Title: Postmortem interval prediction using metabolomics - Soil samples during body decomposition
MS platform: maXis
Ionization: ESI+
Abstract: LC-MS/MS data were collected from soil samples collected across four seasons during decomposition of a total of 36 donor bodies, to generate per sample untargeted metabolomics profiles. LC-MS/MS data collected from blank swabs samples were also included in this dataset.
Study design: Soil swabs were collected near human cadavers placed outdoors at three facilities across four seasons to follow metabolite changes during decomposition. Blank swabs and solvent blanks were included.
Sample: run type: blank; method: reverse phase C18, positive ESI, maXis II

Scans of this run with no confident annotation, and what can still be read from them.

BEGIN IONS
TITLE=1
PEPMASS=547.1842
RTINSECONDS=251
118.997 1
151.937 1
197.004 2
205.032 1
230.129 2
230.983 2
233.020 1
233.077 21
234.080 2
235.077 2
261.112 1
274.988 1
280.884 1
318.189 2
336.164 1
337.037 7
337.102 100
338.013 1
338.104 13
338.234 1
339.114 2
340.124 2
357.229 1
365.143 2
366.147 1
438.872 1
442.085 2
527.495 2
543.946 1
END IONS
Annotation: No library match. Candidate ion formulas, none certain: C25H31N4O8S+, score 0.10.

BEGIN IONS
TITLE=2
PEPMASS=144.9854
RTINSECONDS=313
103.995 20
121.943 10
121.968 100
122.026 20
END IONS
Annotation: Likely metal adduct ion.

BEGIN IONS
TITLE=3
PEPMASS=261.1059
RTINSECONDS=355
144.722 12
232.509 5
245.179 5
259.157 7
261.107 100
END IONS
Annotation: Composition C13H18NaO4+; not identified further. Another ion of the same compound would help confirm this.

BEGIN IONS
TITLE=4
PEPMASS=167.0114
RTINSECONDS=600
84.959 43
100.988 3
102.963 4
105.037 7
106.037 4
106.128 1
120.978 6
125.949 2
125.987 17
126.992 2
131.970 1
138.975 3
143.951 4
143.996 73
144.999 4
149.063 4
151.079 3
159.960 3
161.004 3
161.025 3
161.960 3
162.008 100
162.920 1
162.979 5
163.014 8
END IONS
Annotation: Reads as calcium adduct ion (CaC5H7N2O2+).

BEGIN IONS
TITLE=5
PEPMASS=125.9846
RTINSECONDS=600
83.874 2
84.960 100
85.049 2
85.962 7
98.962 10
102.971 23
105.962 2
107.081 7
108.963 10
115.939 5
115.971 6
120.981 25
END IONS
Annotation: Reads as calcium adduct ion (CaC3H4NO2+).
